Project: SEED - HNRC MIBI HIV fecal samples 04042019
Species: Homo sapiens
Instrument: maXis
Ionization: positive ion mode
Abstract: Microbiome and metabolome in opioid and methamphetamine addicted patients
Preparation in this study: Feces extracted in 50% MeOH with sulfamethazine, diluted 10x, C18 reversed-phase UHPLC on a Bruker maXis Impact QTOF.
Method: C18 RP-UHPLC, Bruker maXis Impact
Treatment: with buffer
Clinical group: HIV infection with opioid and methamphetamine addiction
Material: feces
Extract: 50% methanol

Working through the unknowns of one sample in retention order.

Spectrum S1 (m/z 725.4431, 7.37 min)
101.0618 3 C5H9O2+
128.9554 3
725.4455 100 precursor
Annotation: Likely formula C37H66O12 ([M+Na]+, ion C37H66NaO12+). Another ion of the same compound would help confirm this.

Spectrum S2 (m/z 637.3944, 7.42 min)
101.0597 2 C5H9O2+
233.1957 1
277.2186 1
278.2255 2
635.3748 1
637.3932 100 precursor
Annotation: Likely formula C33H58O10 ([M+Na]+, ion C33H58NaO10+). Another ion of the same compound would help confirm this.

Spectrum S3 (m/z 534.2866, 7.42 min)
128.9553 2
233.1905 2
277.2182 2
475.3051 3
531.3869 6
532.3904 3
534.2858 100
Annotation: Best ion formula, uncertain: C27H45NNaO6S+. This scan alone may not settle the call.

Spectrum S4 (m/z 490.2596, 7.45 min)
80.9475 2
121.0666 2 C8H9O+
128.9535 3
378.1357 2 C17H25NNaO5S+ (loss of C8H16)
431.2775 7 C24H40NaO5+ (loss of CHNS)
432.2762 2
487.3640 4
488.3720 4
490.2596 100 precursor
Annotation: Best ion formula, uncertain: C25H41NNaO5S+. Another ion of the same compound would help confirm this.

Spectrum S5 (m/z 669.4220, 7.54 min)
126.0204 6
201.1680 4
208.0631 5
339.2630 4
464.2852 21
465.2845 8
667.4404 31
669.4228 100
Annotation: Best ion formula, uncertain: C34H62NaO11+. Another ion of the same compound would help confirm this.

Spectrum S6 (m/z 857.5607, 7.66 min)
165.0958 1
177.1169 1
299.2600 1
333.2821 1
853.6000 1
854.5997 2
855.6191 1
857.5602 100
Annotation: Best ion formula, uncertain: C44H82NaO14+. Another ion of the same compound would help confirm this.

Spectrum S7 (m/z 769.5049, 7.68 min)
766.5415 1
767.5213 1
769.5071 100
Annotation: Best ion formula, uncertain: C40H74NaO12+. Another ion of the same compound would help confirm this.

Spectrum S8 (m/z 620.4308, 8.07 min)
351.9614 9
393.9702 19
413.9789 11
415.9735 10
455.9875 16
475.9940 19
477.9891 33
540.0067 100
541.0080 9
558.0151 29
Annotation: Best ion formula, uncertain: C39H58NO5+. Another ion of the same compound would help confirm this. Much of the strong signal is not assigned to this ion.

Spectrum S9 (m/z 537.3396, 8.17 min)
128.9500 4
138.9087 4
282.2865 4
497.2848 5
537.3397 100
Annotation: Likely siloxane background ion. This scan alone may not settle the call.

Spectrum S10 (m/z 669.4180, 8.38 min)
327.2264 7
385.1858 3
449.2943 3 C24H42NaO6+
613.4297 3
669.4195 100 precursor
Annotation: Likely formula C34H62O11 ([M+Na]+, ion C34H62NaO11+). Another ion of the same compound would help confirm this.

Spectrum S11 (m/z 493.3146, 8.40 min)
151.1480 4
250.0665 4
381.2976 5 C21H42NaO4+ (loss of C5H4O3)
493.3141 100 precursor
Annotation: Tentatively CC(C)(C)CC(C)(C)c1ccc(OCCOCCOCCOCCOCCOCCO)cc1 (C26H46O7, [M+Na]+). Class: Benzene and substituted derivatives. Another ion of the same compound would help confirm this.

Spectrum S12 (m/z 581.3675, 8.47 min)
161.1347 6 C12H17+
245.1581 4
309.2590 30
310.2585 8
319.2427 4
337.2515 16
355.2650 35 C22H36NaO2+
356.2673 15
357.2832 4
581.3659 100 precursor
Annotation: Likely formula C30H54O9 ([M+Na]+, ion C30H54NaO9+). Another ion of the same compound would help confirm this.

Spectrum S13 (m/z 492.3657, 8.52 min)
292.1913 99 C15H27NNaO3+
293.1946 14
421.3358 18
422.3329 12 C25H44NO4+ (loss of C2H7NaO)
492.3699 100 precursor
Annotation: Likely formula C27H51NO5 ([M+Na]+, ion C27H51NNaO5+). Class: Carboxylic acids and derivatives. This scan alone may not settle the call.

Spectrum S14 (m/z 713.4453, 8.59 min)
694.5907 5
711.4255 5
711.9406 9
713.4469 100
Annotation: Best ion formula, uncertain: C36H66NaO12+. Another ion of the same compound would help confirm this.

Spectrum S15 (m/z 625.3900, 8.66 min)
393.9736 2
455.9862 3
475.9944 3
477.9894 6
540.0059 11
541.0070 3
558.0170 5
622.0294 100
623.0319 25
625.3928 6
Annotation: Best ion formula, uncertain: C32H58NaO10+. Another ion of the same compound would help confirm this. Much of the strong signal is not assigned to this ion.
